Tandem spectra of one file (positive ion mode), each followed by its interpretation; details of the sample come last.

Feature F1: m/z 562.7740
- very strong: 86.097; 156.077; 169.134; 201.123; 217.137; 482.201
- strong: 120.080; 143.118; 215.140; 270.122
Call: Fragments with one fitting formula: 169.134 C9H17N2O+, 120.080 C8H10N+, 86.097 C5H12N+. Commonly read as 120.080 (phenylalanine immonium), 86.097 (leucine or isoleucine immonium), though other structures fit. Retention time: 241 s.

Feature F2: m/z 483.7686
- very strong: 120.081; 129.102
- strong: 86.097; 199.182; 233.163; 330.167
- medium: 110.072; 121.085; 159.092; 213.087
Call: Fragments with one fitting formula: 159.092 C10H11N2+, 120.081 C8H10N+, 86.097 C5H12N+. Commonly read as 159.092 (tryptophan immonium), 120.081 (phenylalanine immonium), 86.097 (leucine or isoleucine immonium), though other structures fit. Retention time: 241 s.

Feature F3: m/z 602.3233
- very strong: 86.097 [C5H12N+]; 120.081 [C8H10N+]; 229.155 [C11H21N2O3+]
- strong: 136.075 [C8H10NO+]; 171.113 [C8H15N2O2+]; 215.140 [C10H19N2O3+]; 217.137 [C10H21N2OS+]; 229.120; 243.134 [C11H19N2O4+]; 247.112
Call: Likely formula C27H47N5O8S ([M+H]+, ion C27H48N5O8S+). This scan alone may not settle the call. Confidence 0.89. Retention time: 245 s.

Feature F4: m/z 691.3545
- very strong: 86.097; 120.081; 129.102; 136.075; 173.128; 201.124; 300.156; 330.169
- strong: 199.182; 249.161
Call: Fragments with one fitting formula: 129.102 C6H13N2O+, 120.081 C8H10N+, 86.097 C5H12N+. Commonly read as 120.081 (phenylalanine immonium), 86.097 (leucine or isoleucine immonium), though other structures fit. Retention time: 245 s.

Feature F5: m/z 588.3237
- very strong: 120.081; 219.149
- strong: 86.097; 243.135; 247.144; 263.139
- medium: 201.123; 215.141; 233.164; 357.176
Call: Fragments with one fitting formula: 120.081 C8H10N+, 86.097 C5H12N+. Commonly read as 120.081 (phenylalanine immonium), 86.097 (leucine or isoleucine immonium), though other structures fit. Retention time: 246 s.

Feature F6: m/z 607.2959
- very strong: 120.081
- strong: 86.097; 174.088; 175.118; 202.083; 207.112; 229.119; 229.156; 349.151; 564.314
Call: Fragments with one fitting formula: 174.088 C6H12N3O3+, 120.081 C8H10N+, 86.097 C5H12N+. Commonly read as 120.081 (phenylalanine immonium), though other structures fit. Retention time: 247 s.

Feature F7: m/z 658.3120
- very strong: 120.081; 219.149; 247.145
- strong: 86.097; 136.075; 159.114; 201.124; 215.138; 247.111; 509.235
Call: Fragments with one fitting formula: 120.081 C8H10N+, 86.097 C5H12N+. Commonly read as 120.081 (phenylalanine immonium), 86.097 (leucine or isoleucine immonium), though other structures fit. Retention time: 249 s.

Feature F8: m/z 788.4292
- very strong: 242.150 [C11H20N3O3+]; 272.161 [C12H22N3O4+]; 370.210; 419.229; 517.277; 788.430 [C37H58N9O10+ precursor]
- strong: 197.129 [C10H17N2O2+]; 472.255; 489.280; 518.280
Call: Tentative composition C37H58N9O10+. Confidence 0.53. Retention time: 249 s.

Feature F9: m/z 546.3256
- very strong: 229.155 [C11H21N2O3+]
- strong: 86.097 [C5H12N+]; 120.081 [C8H10N+]; 191.118 [C11H15N2O+]; 219.113 [C12H15N2O2+]
- medium: 129.103 [C6H13N2O+]; 171.113 [C8H15N2O2+]; 201.122; 215.140 [C10H19N2O3+]; 245.131
Call: Likely formula C28H43N5O6 ([M+H]+, ion C28H44N5O6+). Confidence 0.83. Retention time: 253 s.

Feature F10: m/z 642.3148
- very strong: 120.081 [C8H10N+]; 173.129 [C8H17N2O2+]; 201.123 [C9H17N2O3+]
- strong: 215.139 [C10H19N2O3+]; 267.149 [C17H19N2O+]; 295.133 [C19H19O3+]; 348.192 [C18H26N3O4+]
- medium: 86.097 [C5H12N+]; 121.084; 268.153
Call: Likely formula C32H43N5O9 ([M+H]+, ion C32H44N5O9+). Confidence 0.71. Retention time: 254 s.
Candidates for C32H43N5O9 [M+H]+, with the chance of each: CC(C)C(N)C(=O)NC(CCC(=O)O)C(=O)NC(Cc1ccccc1)C(=O)NC(Cc1ccccc1)C(=O)NC(C(=O)O)C(C)O, p=18%; CCC(C)C(NC(=O)C(CC(=O)O)NC(=O)C(Cc1ccccc1)NC(=O)C(N)Cc1ccccc1)C(=O)NC(C(=O)O)C(C)O (in silico), p=4%; CC(C)CC(NC(=O)C(Cc1ccccc1)NC(=O)C(C)NC(=O)C(N)Cc1ccc(O)cc1)C(=O)NC(CCC(=O)O)C(=O)O, p=4%; other, p=74%

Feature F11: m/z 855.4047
- very strong: 159.092 [C10H11N2+]
- strong: 289.119; 306.145 [C15H20N3O4+]
- medium: 120.081 [C8H10N+]; 199.180 [C11H23N2O+]; 227.176 [C12H23N2O2+]; 229.119; 229.154; 326.174; 530.264
Call: Tentative composition C44H55N8O10+. Confidence 0.53. Retention time: 255 s.

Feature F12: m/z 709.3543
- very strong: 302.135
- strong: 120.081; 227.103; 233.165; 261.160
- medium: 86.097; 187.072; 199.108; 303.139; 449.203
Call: Fragments with one fitting formula: 120.081 C8H10N+, 86.097 C5H12N+. Commonly read as 120.081 (phenylalanine immonium), though other structures fit. Retention time: 256 s.

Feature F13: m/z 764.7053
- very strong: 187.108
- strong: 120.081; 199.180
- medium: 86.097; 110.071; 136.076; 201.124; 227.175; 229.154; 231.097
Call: Fragments with one fitting formula: 120.081 C8H10N+, 110.071 C5H8N3+, 86.097 C5H12N+. Commonly read as 120.081 (phenylalanine immonium), 86.097 (leucine or isoleucine immonium), though other structures fit. Retention time: 259 s.

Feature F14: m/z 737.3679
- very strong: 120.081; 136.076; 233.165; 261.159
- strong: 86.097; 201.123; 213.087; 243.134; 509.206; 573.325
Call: Fragments with one fitting formula: 136.076 C8H10NO+, 120.081 C8H10N+, 86.097 C5H12N+. Commonly read as 136.076 (tyrosine immonium), 120.081 (phenylalanine immonium), 86.097 (leucine or isoleucine immonium), though other structures fit. Retention time: 261 s.

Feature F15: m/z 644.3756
- very strong: 183.149 [C10H19N2O+]; 211.145 [C11H19N2O2+]; 310.213 [C16H28N3O3+]; 385.246 [C18H33N4O5+]
- strong: 86.097 [C5H12N+]; 120.081 [C8H10N+]; 186.124 [C8H16N3O2+]; 233.166 [C14H21N2O+]; 261.161 [C15H21N2O2+]; 358.211
Call: Tentative composition C32H50N7O7+. This scan alone may not settle the call. Confidence 0.78. Retention time: 265 s.

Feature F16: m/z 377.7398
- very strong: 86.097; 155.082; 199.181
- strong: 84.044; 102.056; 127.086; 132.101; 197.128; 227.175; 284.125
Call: Fragments with one fitting formula: 102.056 C4H8NO2+, 86.097 C5H12N+, 84.044 C4H6NO+. Commonly read as 86.097 (leucine or isoleucine immonium), 84.044 (glutamate or glutamine fragment), though other structures fit. Retention time: 266 s.

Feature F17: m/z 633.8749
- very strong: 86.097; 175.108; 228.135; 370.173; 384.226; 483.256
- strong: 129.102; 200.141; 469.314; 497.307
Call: Fragments with one fitting formula: 129.102 C6H13N2O+, 86.097 C5H12N+. Commonly read as 86.097 (leucine or isoleucine immonium), though other structures fit. Retention time: 267 s.

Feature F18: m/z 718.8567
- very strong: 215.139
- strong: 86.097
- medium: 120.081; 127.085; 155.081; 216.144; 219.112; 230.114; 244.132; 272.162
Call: Fragments with one fitting formula: 120.081 C8H10N+, 86.097 C5H12N+. Commonly read as 120.081 (phenylalanine immonium), 86.097 (leucine or isoleucine immonium), though other structures fit. Retention time: 269 s.

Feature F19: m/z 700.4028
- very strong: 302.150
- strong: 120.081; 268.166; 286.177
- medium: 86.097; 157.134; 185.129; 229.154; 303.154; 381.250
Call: Fragments with one fitting formula: 157.134 C8H17N2O+, 120.081 C8H10N+, 86.097 C5H12N+. Commonly read as 120.081 (phenylalanine immonium), 86.097 (leucine or isoleucine immonium), though other structures fit. Retention time: 271 s.

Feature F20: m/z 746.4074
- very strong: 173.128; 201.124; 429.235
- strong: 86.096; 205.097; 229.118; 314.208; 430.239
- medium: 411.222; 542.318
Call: Fragments with one fitting formula: 86.096 C5H12N+. Retention time: 273 s.

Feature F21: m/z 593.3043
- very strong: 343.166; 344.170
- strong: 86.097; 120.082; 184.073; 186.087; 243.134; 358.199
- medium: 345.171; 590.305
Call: Fragments with one fitting formula: 120.082 C8H10N+, 86.097 C5H12N+. Commonly read as 120.082 (phenylalanine immonium), though other structures fit. Retention time: 274 s.

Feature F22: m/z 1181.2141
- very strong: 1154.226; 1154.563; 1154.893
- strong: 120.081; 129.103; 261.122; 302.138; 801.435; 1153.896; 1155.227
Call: Fragments with one fitting formula: 129.103 C6H13N2O+, 120.081 C8H10N+. Commonly read as 120.081 (phenylalanine immonium), though other structures fit. Retention time: 284 s.

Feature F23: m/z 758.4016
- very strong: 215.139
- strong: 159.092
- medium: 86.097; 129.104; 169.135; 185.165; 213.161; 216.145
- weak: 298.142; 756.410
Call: Fragments with one fitting formula: 159.092 C10H11N2+, 86.097 C5H12N+. Commonly read as 159.092 (tryptophan immonium), though other structures fit. Retention time: 287 s.

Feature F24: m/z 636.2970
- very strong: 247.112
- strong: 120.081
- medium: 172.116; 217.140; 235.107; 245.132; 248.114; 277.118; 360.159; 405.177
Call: Fragments with one fitting formula: 120.081 C8H10N+. Commonly read as 120.081 (phenylalanine immonium), though other structures fit. Retention time: 293 s.

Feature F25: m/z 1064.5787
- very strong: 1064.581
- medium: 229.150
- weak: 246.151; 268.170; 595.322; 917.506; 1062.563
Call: Tentative composition C53H87NNaO19+. Retention time: 294 s.

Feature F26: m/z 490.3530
- very strong: 128.070 [C6H10NO2+]
- medium: 129.075; 229.178; 490.357 [C29H48NO5+ precursor]
- weak: 129.102; 131.084; 155.012; 169.102; 184.073
Call: Tentative composition C29H48NO5+. Confidence 0.66. Retention time: 303 s.

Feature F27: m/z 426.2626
- very strong: 353.248 [C17H38O5P+ loss of C2H3NO2]
- strong: 225.161 [C10H26O3P+]; 227.142 [C16H19O+ loss of C3H22NO6P]; 335.241; 371.258 [C17H40O6P+ loss of C2HNO]
- medium: 110.071; 184.077 [C12H10NO+]; 297.187; 336.247; 354.250
Call: Likely the lipid LPC 11:0 (C19H40NO7P, [M+H]+). This scan alone may not settle the call. Confidence 0.73. Retention time: 322 s.

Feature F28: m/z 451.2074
- very strong: 195.003 [C3H9NaO6P+]; 257.211 [C15H29O3+ loss of C3H8NaO6P]; 451.206 [C18H37NaO9P+ precursor]
- strong: 176.993 [C3H7NaO5P+]; 258.215
- medium: 104.106; 184.073 [C9H12O4+•]; 297.204 [C15H30NaO4+ loss of C3H7O5P]; 359.161; 377.169 [C15H31NaO7P+ loss of C3H6O2]
Call: A weak lead: LPG 12:0, C18H37O9P, [M+Na]+. Confidence 0.56. Retention time: 358 s.

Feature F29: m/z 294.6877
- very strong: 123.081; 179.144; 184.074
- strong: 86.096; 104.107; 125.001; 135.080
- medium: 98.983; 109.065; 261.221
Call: Fragments with one fitting formula: 86.096 C5H12N+. Retention time: 361 s.

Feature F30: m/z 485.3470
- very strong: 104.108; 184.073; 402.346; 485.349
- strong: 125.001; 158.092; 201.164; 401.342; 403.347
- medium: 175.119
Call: Fragments with one fitting formula: 158.092 C6H12N3O2+, 104.108 C5H14NO+. Commonly read as 104.108 (choline), though other structures fit. Retention time: 368 s.

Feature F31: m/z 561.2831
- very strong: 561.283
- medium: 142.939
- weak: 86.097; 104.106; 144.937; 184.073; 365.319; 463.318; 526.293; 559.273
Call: Fragments with one fitting formula: 104.106 C5H14NO+, 86.097 C5H12N+. Retention time: 375 s.

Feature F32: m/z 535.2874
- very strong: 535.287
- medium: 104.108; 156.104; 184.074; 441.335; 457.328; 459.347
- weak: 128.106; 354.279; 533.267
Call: No annotation. Retention time: 383 s.

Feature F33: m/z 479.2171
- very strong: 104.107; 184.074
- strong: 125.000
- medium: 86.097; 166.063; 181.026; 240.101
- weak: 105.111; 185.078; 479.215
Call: Fragments with one fitting formula: 104.107 C5H14NO+, 86.097 C5H12N+. Commonly read as 104.107 (choline), though other structures fit. Retention time: 420 s.

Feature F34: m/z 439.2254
- very strong: 98.985 [H4O4P+]; 155.011 [C3H8O5P+]
- medium: 105.070 [C8H9+]; 107.086 [C8H11+]; 131.083; 156.013; 157.097; 159.117 [C12H15+]; 173.020; 187.151
Call: Tentative composition C23H36O6P+. Confidence 0.61. Retention time: 420 s.
Candidates for C23H35O6P [M+H]+, with the chance of each: CCC=CCC=CCC=CCC=CCC=CCCCC(=O)OCC1COP(=O)(O)O1, p=39%; other, p=61%

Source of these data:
Sample origin: Kyphosus
Instrument: maXis
Study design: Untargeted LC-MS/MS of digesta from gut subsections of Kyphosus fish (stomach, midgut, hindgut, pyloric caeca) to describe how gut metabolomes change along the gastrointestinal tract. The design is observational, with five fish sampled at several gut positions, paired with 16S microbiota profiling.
Extract: 50% MeOH/H2O
Method: polar C18, ESI positive, DDA, maXis HD
Material: gut digesta
Gut section: midgut 3
Study: Fishgut Samples from Kona June 2019
Tags: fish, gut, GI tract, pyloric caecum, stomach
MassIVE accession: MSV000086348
